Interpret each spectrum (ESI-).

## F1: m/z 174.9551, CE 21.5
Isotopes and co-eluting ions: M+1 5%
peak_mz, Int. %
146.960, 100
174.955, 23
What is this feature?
Reads as inorganic or metal-containing ion. Confidence 0.80. RT = 114 s

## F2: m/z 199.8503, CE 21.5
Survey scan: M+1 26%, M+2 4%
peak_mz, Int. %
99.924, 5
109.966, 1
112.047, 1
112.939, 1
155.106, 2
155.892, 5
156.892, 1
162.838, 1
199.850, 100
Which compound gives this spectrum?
Reads as inorganic or metal-containing ion. Confidence 0.80. RT = 114 s

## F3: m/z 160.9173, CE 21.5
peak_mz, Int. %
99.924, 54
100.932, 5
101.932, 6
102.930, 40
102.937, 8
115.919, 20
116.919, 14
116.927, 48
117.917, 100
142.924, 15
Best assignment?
Reads as inorganic or metal-containing ion. Confidence 0.80. The spectrum may be mixed. RT = 114 s

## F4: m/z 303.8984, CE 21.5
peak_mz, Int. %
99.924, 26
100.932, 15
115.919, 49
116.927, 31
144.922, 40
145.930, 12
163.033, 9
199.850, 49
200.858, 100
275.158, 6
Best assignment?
Reads as inorganic or metal-containing ion. Confidence 0.80. RT = 115 s

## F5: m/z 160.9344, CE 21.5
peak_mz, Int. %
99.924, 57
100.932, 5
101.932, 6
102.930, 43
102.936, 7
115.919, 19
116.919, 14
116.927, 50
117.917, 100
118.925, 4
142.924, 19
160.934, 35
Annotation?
Reads as inorganic or metal-containing ion. Confidence 0.80. The spectrum may be mixed. RT = 115 s

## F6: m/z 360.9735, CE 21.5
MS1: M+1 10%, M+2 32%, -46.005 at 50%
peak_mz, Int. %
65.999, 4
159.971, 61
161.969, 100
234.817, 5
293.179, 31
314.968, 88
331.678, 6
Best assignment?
Composition C14H10Cl3N2O3-; not identified further. The selected precursor is its M+2 isotope peak. RT = 115 s

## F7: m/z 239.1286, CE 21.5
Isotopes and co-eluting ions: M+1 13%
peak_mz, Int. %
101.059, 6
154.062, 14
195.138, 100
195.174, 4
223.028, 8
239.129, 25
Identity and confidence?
Tentative composition C13H19O4-. This scan alone may not settle the call. Confidence 0.69. RT = 116 s.
Annotated peaks: 239.129 C13H19O4- (precursor); 195.138 C12H19O2- (loss of CO2)

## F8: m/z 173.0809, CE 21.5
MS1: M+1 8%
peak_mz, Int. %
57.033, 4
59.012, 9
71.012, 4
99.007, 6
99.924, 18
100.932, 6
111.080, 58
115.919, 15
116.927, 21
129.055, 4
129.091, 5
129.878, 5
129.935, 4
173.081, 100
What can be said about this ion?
Reads as inorganic or metal-containing ion. This scan alone may not settle the call. Confidence 0.78. RT = 116 s

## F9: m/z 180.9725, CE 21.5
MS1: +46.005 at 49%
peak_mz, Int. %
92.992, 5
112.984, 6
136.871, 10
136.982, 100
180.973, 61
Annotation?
Reads as inorganic or metal-containing ion. Confidence 0.80. RT = 116 s

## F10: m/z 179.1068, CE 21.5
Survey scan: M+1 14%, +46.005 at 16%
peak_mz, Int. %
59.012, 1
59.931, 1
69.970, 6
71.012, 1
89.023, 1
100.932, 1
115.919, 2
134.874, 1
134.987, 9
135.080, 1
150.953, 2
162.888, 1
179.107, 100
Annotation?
Reads as inorganic or metal-containing ion. Confidence 0.80. RT = 116 s

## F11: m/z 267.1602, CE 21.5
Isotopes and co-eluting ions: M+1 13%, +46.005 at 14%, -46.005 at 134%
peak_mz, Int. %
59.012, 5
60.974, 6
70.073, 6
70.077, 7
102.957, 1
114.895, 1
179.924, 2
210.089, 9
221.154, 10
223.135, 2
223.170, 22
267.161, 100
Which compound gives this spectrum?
Composition C15H23O4-; not identified further. This scan alone may not settle the call. Confidence 0.97. RT = 117 s.
Annotated peaks: 267.161 C15H23O4- (precursor); 223.170 C14H23O2- (loss of CO2); 221.154 C14H21O2- (loss of CH2O2); 210.089 C11H14O4-•

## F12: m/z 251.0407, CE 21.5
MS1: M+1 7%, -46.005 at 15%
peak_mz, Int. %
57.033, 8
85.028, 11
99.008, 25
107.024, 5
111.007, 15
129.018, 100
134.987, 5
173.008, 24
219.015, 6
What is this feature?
Composition C8H11O9-; not identified further. RT = 117 s

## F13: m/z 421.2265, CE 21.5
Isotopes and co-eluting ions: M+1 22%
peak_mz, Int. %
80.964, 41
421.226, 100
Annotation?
Tentative composition C20H37O7S-. RT = 117 s

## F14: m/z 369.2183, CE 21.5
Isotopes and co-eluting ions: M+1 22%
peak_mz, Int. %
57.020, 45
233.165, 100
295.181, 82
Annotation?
Tentative composition C22H29N2O3-. This scan alone may not settle the call. Confidence 0.69. RT = 117 s.
Annotated peaks: 295.181 C19H23N2O- (loss of C3H6O2); 233.165 C14H21N2O- (loss of C8H8O2)

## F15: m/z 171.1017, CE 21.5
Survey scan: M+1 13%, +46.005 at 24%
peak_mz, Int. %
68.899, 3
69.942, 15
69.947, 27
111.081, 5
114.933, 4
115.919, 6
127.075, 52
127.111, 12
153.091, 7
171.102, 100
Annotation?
Mass differences fit H2O to 153.091, CO2 to 127.111. Formula: undetermined. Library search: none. RT = 117 s

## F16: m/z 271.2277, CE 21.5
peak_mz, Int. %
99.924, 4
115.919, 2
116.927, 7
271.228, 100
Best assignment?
Reads as inorganic or metal-containing ion. Confidence 0.80. RT = 117 s

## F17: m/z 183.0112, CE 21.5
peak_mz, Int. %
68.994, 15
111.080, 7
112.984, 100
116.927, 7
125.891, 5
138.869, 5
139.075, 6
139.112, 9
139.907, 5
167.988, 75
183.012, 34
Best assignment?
Reads as inorganic or metal-containing ion. Confidence 0.80. The spectrum may be mixed. RT = 118 s

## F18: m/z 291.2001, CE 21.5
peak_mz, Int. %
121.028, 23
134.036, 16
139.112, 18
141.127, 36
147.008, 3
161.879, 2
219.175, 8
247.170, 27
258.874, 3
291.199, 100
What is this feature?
Tentative composition C15H31O3S-. The spectrum may be mixed. RT = 118 s

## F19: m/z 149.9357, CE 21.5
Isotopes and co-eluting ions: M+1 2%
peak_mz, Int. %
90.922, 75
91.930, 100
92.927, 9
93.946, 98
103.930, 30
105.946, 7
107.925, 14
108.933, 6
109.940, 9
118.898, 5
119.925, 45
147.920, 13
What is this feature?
Reads as inorganic or metal-containing ion. Confidence 0.80. RT = 118 s

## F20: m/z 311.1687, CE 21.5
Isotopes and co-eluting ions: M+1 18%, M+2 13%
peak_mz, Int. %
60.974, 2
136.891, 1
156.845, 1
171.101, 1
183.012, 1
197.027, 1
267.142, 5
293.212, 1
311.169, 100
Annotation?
Ion C17H27O3S-, likely [M-H]- of C17H28O3S; structure open. Class: Benzene and substituted derivatives. Confidence 0.76. RT = 118 s.
Annotated peaks: 311.169 C17H27O3S- (precursor); 267.142 C15H23O2S- (loss of C2H4O); 197.027 C9H9O3S- (loss of C8H18); 183.012 C8H7O3S- (loss of C9H20)

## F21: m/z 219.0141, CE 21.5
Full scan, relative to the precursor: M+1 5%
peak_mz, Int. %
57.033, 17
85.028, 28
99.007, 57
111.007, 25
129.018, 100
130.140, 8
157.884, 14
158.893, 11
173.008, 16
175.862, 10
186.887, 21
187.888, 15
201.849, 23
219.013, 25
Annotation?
Tentative composition C7H7O8-. RT = 118 s

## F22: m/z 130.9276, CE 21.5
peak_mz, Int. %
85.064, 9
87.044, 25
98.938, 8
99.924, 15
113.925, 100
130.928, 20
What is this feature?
Reads as inorganic or metal-containing ion. Confidence 0.80. RT = 118 s

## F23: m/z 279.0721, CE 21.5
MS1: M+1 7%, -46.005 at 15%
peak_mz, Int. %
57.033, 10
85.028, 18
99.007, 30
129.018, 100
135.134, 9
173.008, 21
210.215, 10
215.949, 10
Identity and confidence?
Composition C10H15O9-; not identified further. RT = 119 s

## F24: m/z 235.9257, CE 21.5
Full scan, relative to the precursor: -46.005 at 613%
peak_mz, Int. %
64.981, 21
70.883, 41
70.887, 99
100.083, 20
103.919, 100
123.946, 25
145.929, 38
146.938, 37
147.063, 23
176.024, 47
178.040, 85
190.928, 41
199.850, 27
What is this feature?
Reads as inorganic or metal-containing ion. This scan alone may not settle the call. Confidence 0.78. RT = 119 s

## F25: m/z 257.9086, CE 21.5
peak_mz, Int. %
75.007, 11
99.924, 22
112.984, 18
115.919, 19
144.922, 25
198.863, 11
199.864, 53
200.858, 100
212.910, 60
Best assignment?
Reads as inorganic or metal-containing ion. Confidence 0.80. RT = 119 s

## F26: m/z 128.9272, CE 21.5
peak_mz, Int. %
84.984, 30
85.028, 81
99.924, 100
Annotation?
Reads as inorganic or metal-containing ion. This scan alone may not settle the call. Confidence 0.78. The spectrum may be mixed. RT = 119 s

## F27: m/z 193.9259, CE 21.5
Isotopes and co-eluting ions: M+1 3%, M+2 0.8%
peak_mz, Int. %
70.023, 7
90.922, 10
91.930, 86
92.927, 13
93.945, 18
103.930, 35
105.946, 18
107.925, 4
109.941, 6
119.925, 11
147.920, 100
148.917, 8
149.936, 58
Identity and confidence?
Reads as inorganic or metal-containing ion. Confidence 0.80. RT = 120 s

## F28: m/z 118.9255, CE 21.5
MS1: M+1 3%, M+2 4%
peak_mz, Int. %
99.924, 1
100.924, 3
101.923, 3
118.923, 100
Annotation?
Reads as inorganic or metal-containing ion. Confidence 0.80. RT = 120 s

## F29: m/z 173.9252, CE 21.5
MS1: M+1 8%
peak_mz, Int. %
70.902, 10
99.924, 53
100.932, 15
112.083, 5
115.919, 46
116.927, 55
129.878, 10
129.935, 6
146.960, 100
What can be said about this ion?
Reads as inorganic or metal-containing ion. Confidence 0.80. RT = 120 s

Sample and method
Organism or sample type: Solanum lycopersicum
Instrument: Thermo Q Exactive Plus Orbitrap
Preparation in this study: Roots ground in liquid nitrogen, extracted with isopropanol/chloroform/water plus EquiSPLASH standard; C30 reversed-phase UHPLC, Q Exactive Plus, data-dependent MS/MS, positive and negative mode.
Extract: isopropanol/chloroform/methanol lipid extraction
Treatment: hypoxia (48 h waterlogging)
Strain: Moneymaker
Method: C30 reversed phase, negative mode
Material: roots
Project: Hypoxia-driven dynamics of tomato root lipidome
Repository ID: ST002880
